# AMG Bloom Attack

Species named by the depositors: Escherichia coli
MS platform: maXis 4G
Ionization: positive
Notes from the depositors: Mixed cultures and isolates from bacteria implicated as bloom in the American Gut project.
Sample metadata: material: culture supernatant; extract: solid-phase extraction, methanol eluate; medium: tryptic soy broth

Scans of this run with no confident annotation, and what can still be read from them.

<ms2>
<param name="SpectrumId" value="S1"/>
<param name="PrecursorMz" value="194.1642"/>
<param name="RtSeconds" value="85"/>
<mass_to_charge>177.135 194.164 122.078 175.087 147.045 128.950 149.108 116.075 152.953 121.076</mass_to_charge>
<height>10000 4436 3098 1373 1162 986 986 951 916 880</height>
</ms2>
The ion is C11H20N3+. This scan alone may not settle the call.

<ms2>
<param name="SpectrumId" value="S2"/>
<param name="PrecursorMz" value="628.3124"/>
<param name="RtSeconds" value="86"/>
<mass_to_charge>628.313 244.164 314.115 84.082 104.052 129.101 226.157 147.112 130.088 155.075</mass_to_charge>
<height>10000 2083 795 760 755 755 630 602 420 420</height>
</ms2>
Likely formula C27H45N7O8S ([M+H]+, ion C27H46N7O8S+). Class: Polypeptides. This scan alone may not settle the call. Confidence 0.90.
Peak assignments: 628.313: C27H46N7O8S+ precursor; 244.164: C11H22N3O3+; 226.157: C16H20N+; 147.112: C6H15N2O2+; 104.052: C4H10NS+; 84.082: C5H10N+
Structure candidates for C27H45N7O8S [M+H]+, most likely first: CSCCC(NC(=O)C(C)NC(=O)C1CCC(=O)N1)C(=O)NC(C)C(=O)N1CCCC1C(=O)NC(CCCCN)C(=O)O (in silico): 0.18; something else: 0.82

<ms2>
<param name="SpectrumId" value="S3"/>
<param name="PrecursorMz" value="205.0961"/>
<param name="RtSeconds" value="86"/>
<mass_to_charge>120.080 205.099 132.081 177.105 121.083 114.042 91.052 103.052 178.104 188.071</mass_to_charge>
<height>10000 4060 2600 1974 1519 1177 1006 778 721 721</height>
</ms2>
Tentatively O=C1CNC(=O)C(Cc2ccccc2)N1 or a related isomer (C11H12N2O2, [M+H]+). Class: Carboxylic acids and derivatives. Confidence 0.54.
Peak assignments: 205.099: C11H13N2O2+ precursor; 188.071: C11H10NO2+ loss of NH3; 132.081: C9H10N+ loss of C2H3NO2; 120.080: C8H10N+ loss of C3H3NO2; 103.052: C8H7+ loss of C3H6N2O2
Structure candidates for C11H12N2O2 [M+H]+, most likely first: O=C1CNC(=O)C(Cc2ccccc2)N1: 0.54; something else: 0.46

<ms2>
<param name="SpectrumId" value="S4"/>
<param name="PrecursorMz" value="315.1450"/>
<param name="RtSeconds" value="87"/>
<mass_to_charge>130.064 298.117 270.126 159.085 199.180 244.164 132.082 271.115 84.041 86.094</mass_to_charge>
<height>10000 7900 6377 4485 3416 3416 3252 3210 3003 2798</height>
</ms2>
Tentative composition C16H19N4O3+. Confidence 0.57.
Peak assignments: 298.117: C16H16N3O3+ loss of NH3; 270.126: C15H16N3O2+ loss of CH3NO; 132.082: C9H10N+ loss of C7H9N3O3; 130.064: C9H8N+ loss of C7H11N3O3

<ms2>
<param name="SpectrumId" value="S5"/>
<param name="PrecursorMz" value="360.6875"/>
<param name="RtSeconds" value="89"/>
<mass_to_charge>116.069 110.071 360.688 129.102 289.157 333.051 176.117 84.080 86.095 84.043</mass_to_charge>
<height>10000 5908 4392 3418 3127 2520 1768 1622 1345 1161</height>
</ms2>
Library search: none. Formula: undetermined. By mass alone: 116.069 C5H10NO2+, 86.095 C5H12N+, 84.080 C5H10N+. Possible markers: 84.080 (lysine or pipecolate immonium).

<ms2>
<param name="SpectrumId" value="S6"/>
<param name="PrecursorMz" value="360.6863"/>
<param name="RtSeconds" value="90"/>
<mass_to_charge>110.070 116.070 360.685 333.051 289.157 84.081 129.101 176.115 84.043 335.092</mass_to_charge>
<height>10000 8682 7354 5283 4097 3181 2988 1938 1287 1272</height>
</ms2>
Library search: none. Formula: undetermined. By mass alone: 116.070 C5H10NO2+, 84.081 C5H10N+. Possible markers: 84.081 (lysine or pipecolate immonium).

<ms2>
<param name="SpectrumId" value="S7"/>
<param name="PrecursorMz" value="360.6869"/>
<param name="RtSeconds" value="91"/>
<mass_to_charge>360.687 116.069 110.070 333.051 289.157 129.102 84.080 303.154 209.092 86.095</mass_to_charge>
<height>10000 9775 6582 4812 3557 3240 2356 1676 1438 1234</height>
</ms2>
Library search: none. Formula: undetermined. By mass alone: 116.069 C5H10NO2+, 86.095 C5H12N+, 84.080 C5H10N+. Possible markers: 84.080 (lysine or pipecolate immonium).

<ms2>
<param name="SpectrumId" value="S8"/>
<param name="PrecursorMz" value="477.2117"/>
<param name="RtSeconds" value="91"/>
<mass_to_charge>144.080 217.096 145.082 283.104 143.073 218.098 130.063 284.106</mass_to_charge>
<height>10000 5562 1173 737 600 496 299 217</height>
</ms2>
Tentative composition C26H29N4O5+. Confidence 0.67.
Peak assignments: 283.104: C11H15N4O5+ loss of C15H14; 217.096: C12H13N2O2+; 144.080: C10H10N+

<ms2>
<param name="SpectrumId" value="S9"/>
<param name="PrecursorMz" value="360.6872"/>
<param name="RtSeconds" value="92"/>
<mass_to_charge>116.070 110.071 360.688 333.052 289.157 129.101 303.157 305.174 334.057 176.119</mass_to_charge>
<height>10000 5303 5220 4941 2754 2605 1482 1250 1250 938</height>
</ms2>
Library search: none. Formula: undetermined. By mass alone: 116.070 C5H10NO2+.

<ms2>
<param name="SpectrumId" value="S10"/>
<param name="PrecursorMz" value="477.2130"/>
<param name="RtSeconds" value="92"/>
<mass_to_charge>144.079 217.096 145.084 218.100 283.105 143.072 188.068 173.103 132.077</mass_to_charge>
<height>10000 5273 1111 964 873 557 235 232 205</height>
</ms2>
Tentative composition C26H29N4O5+. Confidence 0.67.
Peak assignments: 217.096: C12H13N2O2+; 144.079: C10H10N+

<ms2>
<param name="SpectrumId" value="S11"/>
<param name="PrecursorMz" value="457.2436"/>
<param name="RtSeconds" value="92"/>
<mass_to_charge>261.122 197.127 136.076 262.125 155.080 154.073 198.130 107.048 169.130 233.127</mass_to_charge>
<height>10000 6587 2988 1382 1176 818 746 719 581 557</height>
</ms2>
Tentatively Mabetailiamide, CC(C)C1NC(=O)C2CCCN2C(=O)C(Cc2ccc(O)cc2)NC(=O)C2CCCN2C1=O or a related isomer (C24H32N4O5, [M+H]+). Class: Carboxylic acids and derivatives. Confidence 0.59.
Peak assignments: 261.122: C14H17N2O3+ loss of C10H16N2O2; 233.127: C13H17N2O2+; 197.127: C10H17N2O2+; 155.080: C7H11N2O2+; 136.076: C8H10NO+
Structure candidates for C24H32N4O5 [M+H]+, most likely first: Mabetailiamide, CC(C)C1NC(=O)C2CCCN2C(=O)C(Cc2ccc(O)cc2)NC(=O)C2CCCN2C1=O: 0.59; something else: 0.41

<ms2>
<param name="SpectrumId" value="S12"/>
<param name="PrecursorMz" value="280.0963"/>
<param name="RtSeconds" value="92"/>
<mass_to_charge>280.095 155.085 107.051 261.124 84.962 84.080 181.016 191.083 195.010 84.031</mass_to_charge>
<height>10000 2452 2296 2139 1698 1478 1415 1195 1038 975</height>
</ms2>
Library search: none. Formula: undetermined. By mass alone: 84.080 C5H10N+. Possible markers: 84.080 (lysine or pipecolate immonium).

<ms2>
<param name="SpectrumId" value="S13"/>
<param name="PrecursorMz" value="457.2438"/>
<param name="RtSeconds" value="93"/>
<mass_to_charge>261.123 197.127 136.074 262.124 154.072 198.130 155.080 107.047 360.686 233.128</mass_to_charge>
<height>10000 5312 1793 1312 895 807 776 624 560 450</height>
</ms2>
Tentatively Mabetailiamide, CC(C)C1NC(=O)C2CCCN2C(=O)C(Cc2ccc(O)cc2)NC(=O)C2CCCN2C1=O or a related isomer (C24H32N4O5, [M+H]+). Class: Carboxylic acids and derivatives. Confidence 0.59.
Peak assignments: 261.123: C14H17N2O3+ loss of C10H16N2O2; 233.128: C13H17N2O2+; 197.127: C10H17N2O2+; 155.080: C7H11N2O2+; 154.072: C4H12NO5+; 136.074: C8H10NO+
Structure candidates for C24H32N4O5 [M+H]+, most likely first: Mabetailiamide, CC(C)C1NC(=O)C2CCCN2C(=O)C(Cc2ccc(O)cc2)NC(=O)C2CCCN2C1=O: 0.59; something else: 0.41

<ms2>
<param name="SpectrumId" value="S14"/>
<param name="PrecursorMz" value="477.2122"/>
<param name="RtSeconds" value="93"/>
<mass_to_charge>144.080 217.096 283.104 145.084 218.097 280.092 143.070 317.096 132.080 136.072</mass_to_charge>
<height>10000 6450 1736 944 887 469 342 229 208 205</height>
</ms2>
Tentative composition C26H29N4O5+. Confidence 0.67.
Peak assignments: 283.104: C11H15N4O5+ loss of C15H14; 280.092: C12H14N3O5+ loss of C14H15N; 217.096: C12H13N2O2+; 144.080: C10H10N+

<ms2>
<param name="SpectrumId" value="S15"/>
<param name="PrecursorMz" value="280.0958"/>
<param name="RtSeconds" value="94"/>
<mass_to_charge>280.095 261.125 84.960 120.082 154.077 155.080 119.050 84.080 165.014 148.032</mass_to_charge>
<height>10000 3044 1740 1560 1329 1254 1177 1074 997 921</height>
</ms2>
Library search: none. Formula: undetermined. By mass alone: 84.080 C5H10N+. Possible markers: 84.080 (lysine or pipecolate immonium).

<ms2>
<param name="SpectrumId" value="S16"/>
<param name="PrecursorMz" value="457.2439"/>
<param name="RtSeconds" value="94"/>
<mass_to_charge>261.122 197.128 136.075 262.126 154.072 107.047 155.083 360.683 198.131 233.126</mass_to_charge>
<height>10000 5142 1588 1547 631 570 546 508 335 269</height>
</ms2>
Tentatively Mabetailiamide, CC(C)C1NC(=O)C2CCCN2C(=O)C(Cc2ccc(O)cc2)NC(=O)C2CCCN2C1=O or a related isomer (C24H32N4O5, [M+H]+). Class: Carboxylic acids and derivatives. Confidence 0.60.
Peak assignments: 261.122: C14H17N2O3+ loss of C10H16N2O2; 197.128: C10H17N2O2+; 155.083: C7H11N2O2+; 154.072: C4H12NO5+; 136.075: C8H10NO+
Structure candidates for C24H32N4O5 [M+H]+, most likely first: Mabetailiamide, CC(C)C1NC(=O)C2CCCN2C(=O)C(Cc2ccc(O)cc2)NC(=O)C2CCCN2C1=O: 0.60; something else: 0.40

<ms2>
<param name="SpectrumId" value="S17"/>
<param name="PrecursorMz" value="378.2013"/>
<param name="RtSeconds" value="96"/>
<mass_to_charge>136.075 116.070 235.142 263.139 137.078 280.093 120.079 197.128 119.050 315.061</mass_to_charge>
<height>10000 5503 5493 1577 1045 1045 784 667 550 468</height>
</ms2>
Tentatively Tyr-Val-Pro, CC(C)C(NC(=O)C(N)Cc1ccc(O)cc1)C(=O)N1CCCC1C(=O)O or a related isomer (C19H27N3O5, [M+H]+). Class: Carboxylic acids and derivatives. Confidence 0.52.
Peak assignments: 280.093: C12H14N3O5+ loss of C7H14; 263.139: C14H19N2O3+ loss of C5H9NO2; 235.142: C13H19N2O2+ loss of C6H9NO3; 197.128: C10H17N2O2+ loss of C9H11NO3; 136.075: C8H10NO+; 120.079: C8H10N+; 119.050: C8H7O+; 116.070: C5H10NO2+
Structure candidates for C19H27N3O5 [M+H]+, most likely first: Val-Tyr-Pro, CC(C)C(N)C(=O)NC(Cc1ccc(O)cc1)C(=O)N1CCCC1C(=O)O: 0.27; Tyr-Val-Pro, CC(C)C(NC(=O)C(N)Cc1ccc(O)cc1)C(=O)N1CCCC1C(=O)O: 0.20; something else: 0.53

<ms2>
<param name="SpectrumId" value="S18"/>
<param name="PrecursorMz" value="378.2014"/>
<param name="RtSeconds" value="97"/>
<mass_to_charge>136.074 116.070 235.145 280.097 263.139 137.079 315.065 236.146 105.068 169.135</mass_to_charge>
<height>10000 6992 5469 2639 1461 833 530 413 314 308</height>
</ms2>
Tentatively Tyr-Val-Pro, CC(C)C(NC(=O)C(N)Cc1ccc(O)cc1)C(=O)N1CCCC1C(=O)O or a related isomer (C19H27N3O5, [M+H]+). Class: Carboxylic acids and derivatives. Confidence 0.67.
Peak assignments: 263.139: C14H19N2O3+ loss of C5H9NO2; 235.145: C13H19N2O2+ loss of C6H9NO3; 136.074: C8H10NO+; 116.070: C5H10NO2+
Structure candidates for C19H27N3O5 [M+H]+, most likely first: Tyr-Val-Pro, CC(C)C(NC(=O)C(N)Cc1ccc(O)cc1)C(=O)N1CCCC1C(=O)O: 0.67; Val-Tyr-Pro, CC(C)C(N)C(=O)NC(Cc1ccc(O)cc1)C(=O)N1CCCC1C(=O)O: 0.12; something else: 0.21

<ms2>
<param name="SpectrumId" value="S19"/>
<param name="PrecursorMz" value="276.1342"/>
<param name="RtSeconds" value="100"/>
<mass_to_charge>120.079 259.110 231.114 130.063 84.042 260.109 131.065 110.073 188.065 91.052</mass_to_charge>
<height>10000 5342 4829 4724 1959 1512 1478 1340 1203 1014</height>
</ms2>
[M+H]+ of C14H17N3O3; probably Cyclo(S-Phe-S-Gln), NC(=O)CCC1NC(=O)C(Cc2ccccc2)NC1=O or a near isomer. Class: Carboxylic acids and derivatives. Confidence 0.71.
Peak assignments: 231.114: C13H15N2O2+ loss of CH3NO; 120.079: C8H10N+ loss of C6H8N2O3; 91.052: C7H7+ loss of C7H11N3O3
Structure candidates for C14H17N3O3 [M+H]+, most likely first: Cyclo(S-Phe-S-Gln), NC(=O)CCC1NC(=O)C(Cc2ccccc2)NC1=O: 0.71; something else: 0.29

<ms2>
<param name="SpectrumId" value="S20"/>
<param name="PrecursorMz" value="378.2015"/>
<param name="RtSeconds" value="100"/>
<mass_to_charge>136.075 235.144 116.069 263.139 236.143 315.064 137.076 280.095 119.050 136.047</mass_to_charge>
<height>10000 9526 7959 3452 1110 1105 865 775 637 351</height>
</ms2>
Tentatively Tyr-Val-Pro, CC(C)C(NC(=O)C(N)Cc1ccc(O)cc1)C(=O)N1CCCC1C(=O)O or a related isomer (C19H27N3O5, [M+H]+). Class: Carboxylic acids and derivatives. Confidence 0.69.
Peak assignments: 280.095: C12H14N3O5+ loss of C7H14; 263.139: C14H19N2O3+ loss of C5H9NO2; 236.143: C17H18N+ loss of C2H10N2O5; 235.144: C13H19N2O2+ loss of C6H9NO3; 136.075: C8H10NO+; 119.050: C8H7O+; 116.069: C5H10NO2+
Structure candidates for C19H27N3O5 [M+H]+, most likely first: Tyr-Val-Pro, CC(C)C(NC(=O)C(N)Cc1ccc(O)cc1)C(=O)N1CCCC1C(=O)O: 0.69; Val-Tyr-Pro, CC(C)C(N)C(=O)NC(Cc1ccc(O)cc1)C(=O)N1CCCC1C(=O)O: 0.12; something else: 0.19

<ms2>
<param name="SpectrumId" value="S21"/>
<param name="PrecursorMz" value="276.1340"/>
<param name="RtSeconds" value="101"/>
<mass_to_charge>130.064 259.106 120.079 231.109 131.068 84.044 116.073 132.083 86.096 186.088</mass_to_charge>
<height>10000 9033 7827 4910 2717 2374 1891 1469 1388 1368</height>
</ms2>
Tentatively Cyclo(S-Phe-S-Gln), NC(=O)CCC1NC(=O)C(Cc2ccccc2)NC1=O or a related isomer (C14H17N3O3, [M+H]+). Class: Carboxylic acids and derivatives. Confidence 0.69.
Peak assignments: 259.106: C14H15N2O3+ loss of NH3; 186.088: C7H12N3O3+ loss of C7H6; 130.064: C9H8N+ loss of C5H10N2O3; 120.079: C8H10N+ loss of C6H8N2O3; 86.096: C5H12N+ loss of C9H6N2O3; 84.044: C4H6NO+ loss of C10H12N2O2
Structure candidates for C14H17N3O3 [M+H]+, most likely first: Cyclo(S-Phe-S-Gln), NC(=O)CCC1NC(=O)C(Cc2ccccc2)NC1=O: 0.69; something else: 0.31

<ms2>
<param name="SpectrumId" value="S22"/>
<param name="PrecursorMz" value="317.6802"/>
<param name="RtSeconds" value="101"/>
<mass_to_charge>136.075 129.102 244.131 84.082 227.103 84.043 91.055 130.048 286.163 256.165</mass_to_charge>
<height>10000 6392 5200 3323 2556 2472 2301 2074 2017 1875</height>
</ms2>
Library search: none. Formula: undetermined. By mass alone: 91.055 C7H7+, 84.082 C5H10N+. Possible markers: 91.055 (benzyl or tropylium), 84.082 (lysine or pipecolate immonium).

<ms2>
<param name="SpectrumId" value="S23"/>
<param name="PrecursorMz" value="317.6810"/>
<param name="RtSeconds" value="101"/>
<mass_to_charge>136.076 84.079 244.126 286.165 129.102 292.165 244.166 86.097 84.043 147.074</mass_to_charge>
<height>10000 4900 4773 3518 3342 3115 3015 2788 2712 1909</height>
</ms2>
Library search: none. Formula: undetermined. By mass alone: 86.097 C5H12N+, 84.079 C5H10N+. Possible markers: 86.097 (leucine or isoleucine immonium), 84.079 (lysine or pipecolate immonium).

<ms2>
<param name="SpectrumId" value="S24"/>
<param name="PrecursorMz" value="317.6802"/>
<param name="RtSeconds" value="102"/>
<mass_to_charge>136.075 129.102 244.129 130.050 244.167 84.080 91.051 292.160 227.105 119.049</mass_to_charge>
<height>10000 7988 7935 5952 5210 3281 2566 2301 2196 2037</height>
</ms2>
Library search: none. Formula: undetermined. By mass alone: 84.080 C5H10N+. Possible markers: 84.080 (lysine or pipecolate immonium).

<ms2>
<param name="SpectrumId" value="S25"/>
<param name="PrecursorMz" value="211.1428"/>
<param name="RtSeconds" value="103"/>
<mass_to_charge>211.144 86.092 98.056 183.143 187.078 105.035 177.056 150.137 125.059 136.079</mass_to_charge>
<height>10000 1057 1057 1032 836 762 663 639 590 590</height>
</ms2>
The ion is C11H19N2O2+. This scan alone may not settle the call.

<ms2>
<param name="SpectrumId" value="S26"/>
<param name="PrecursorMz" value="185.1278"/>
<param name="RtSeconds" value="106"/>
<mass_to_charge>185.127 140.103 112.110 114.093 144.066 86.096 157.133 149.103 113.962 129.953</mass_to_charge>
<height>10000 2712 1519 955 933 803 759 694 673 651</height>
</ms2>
The ion is C9H17N2O2+. This scan alone may not settle the call.

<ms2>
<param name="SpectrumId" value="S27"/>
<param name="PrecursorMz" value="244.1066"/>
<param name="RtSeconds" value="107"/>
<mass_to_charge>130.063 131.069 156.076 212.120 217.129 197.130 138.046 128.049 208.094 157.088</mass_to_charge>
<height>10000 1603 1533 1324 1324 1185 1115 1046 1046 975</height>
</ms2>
Tentative composition C13H14N3O2+. This scan alone may not settle the call. Some main peaks are unassigned, so the spectrum may be mixed.

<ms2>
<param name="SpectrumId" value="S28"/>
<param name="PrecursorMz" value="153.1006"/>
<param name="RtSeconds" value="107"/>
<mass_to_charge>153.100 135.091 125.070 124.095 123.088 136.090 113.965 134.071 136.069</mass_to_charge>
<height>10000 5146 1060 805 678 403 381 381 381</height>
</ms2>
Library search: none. Formula: undetermined. Neutral losses: H2O to 135.091, C2H4 to 125.070.

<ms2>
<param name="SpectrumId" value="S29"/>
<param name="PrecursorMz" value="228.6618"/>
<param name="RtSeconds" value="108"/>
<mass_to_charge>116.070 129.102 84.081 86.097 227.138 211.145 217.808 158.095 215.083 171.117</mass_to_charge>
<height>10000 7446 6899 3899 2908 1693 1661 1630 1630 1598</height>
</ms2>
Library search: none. Formula: undetermined.

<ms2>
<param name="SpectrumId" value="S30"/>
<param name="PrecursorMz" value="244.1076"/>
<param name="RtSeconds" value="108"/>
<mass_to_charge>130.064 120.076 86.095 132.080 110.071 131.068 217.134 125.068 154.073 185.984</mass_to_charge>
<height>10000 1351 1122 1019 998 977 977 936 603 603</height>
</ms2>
Tentative composition C13H14N3O2+. This scan alone may not settle the call. Confidence 0.68.
Peak assignments: 132.080: C9H10N+ loss of C4H4N2O2; 130.064: C9H8N+ loss of C4H6N2O2; 110.071: C5H8N3+ loss of C8H6O2

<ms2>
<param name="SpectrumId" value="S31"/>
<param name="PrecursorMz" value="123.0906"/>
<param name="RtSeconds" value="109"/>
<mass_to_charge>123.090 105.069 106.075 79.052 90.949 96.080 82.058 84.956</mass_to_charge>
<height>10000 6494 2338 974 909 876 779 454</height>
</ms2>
Tentative composition C7H11N2+. This scan alone may not settle the call.

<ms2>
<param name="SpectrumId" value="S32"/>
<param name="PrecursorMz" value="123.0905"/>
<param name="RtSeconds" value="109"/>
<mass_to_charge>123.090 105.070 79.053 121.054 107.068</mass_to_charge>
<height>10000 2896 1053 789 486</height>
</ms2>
The ion is C7H11N2+. This scan alone may not settle the call.

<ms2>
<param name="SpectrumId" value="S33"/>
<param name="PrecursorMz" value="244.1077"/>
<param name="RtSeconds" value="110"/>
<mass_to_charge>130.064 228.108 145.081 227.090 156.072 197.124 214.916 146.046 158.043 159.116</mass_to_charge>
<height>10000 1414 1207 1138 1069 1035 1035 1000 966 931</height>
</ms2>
Tentative composition C13H14N3O2+. This scan alone may not settle the call. Confidence 0.69.
Peak assignments: 130.064: C9H8N+ loss of C4H6N2O2

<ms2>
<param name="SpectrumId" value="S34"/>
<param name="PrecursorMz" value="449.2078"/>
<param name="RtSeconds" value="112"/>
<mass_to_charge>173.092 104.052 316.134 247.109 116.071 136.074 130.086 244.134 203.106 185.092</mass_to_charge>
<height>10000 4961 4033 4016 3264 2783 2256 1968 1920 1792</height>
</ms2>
Likely formula C18H32N4O7S ([M+H]+, ion C18H33N4O7S+). Confidence 0.78.
Peak assignments: 247.109: C10H19N2O3S+; 203.106: C13H15O2+; 185.092: C8H13N2O3+; 173.092: C7H13N2O3+; 130.086: C6H12NO2+; 116.071: C5H10NO2+; 104.052: C4H10NS+
Structure candidates for C18H32N4O7S [M+H]+, most likely first: CSCCC(NC(=O)C(NC(=O)C(N)C(C)O)C(C)O)C(=O)N1CCCC1C(=O)O: 0.37; something else: 0.63
